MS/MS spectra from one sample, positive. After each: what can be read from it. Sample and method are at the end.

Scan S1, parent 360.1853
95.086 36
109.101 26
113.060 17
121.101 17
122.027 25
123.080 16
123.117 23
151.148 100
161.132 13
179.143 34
C17H30NO5S+; most likely C17H29NO5S as [M+H]+. No structure assigned. Estimated probability 0.83. Elutes at 45.6 min.
Annotated peaks: 95.086: C7H11+; 109.101: C8H13+; 113.060: C6H9O2+; 121.101: C9H13+; 122.027: C3H8NO2S+; 123.080: C8H11O+; 123.117: C9H15+; 151.148: C11H19+; 161.132: C12H17+; 179.143: C12H19O+

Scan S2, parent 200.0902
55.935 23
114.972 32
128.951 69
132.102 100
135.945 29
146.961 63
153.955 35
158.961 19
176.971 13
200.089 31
Reads as inorganic or metal-containing ion. Estimated probability 0.80. Elutes at 46.3 min.

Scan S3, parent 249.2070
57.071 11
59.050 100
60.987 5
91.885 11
C13H29O4+; most likely C13H28O4 as [M+H]+. No structure assigned. Likely class: Organooxygen compounds. Estimated probability 0.73. Elutes at 46.4 min.
Candidates for C13H28O4 [M+H]+, with the chance of each: 15% Tri(propylene glycol) butyl ether, CCCCOCC(C)OCC(C)OCC(C)O; 7% Tripropylene glycol butyl ether, CCCCOC(CC)OC(C)COC(O)CC; 4% 1-[1-(2-butoxypropoxy)propan-2-yloxy]propan-2-ol, CCCCOC(C)COCC(C)OCC(C)O; 74% none of these
Annotated peaks: 57.071: C4H9+; 59.050: C3H7O+

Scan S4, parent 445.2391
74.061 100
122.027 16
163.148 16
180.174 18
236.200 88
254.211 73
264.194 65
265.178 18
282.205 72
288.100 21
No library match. No formula scored well. Fragments with one fitting formula: 163.148 C12H19+, 74.061 C3H8NO+. Elutes at 45.6 min.

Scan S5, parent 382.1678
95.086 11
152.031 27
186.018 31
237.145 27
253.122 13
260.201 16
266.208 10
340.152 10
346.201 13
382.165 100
C17H29NNaO5S+; most likely C17H29NO5S as [M+Na]+. No structure assigned. Elutes at 45.3 min.

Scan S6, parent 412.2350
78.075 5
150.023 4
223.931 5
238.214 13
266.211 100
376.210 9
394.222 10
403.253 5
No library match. Candidate ion formulas, none certain: C21H34NO7+ (score 0.79, explains 70%). The first would be C21H33NO7 as [M+H]+. Under C21H34NO7+: assigned ions: 394.222 C21H32NO6+, 376.210 C21H30NO5+, 266.211 C16H28NO2+, 238.214 C15H28NO+. Precursor loses H2O to 394.222. Elutes at 46.2 min.

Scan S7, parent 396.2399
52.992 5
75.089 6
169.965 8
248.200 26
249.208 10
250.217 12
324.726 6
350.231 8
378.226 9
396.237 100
Ion formula probably C21H34NO6+. Estimated probability 0.68. Elutes at 45.7 min.
Annotated peaks: 248.200: C16H26NO+; 250.217: C16H28NO+; 350.231: C20H32NO4+ (CH2O2 lost); 378.226: C21H32NO5+ (H2O lost); 396.237: C21H34NO6+ precursor

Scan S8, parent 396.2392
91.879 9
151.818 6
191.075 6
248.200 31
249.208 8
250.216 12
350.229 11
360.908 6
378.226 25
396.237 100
Ion formula probably C21H34NO6+. Estimated probability 0.68. Elutes at 46.5 min.
Annotated peaks: 248.200: C16H26NO+; 250.216: C16H28NO+; 350.229: C20H32NO4+ (CH2O2 lost); 378.226: C21H32NO5+ (H2O lost); 396.237: C21H34NO6+ precursor

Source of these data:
Source: Streptomyces coelicolor
MS platform: Diones UltiMate 3000
Preparation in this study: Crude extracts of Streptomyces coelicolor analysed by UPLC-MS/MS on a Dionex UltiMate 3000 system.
Title: Streptomyces data August 2019
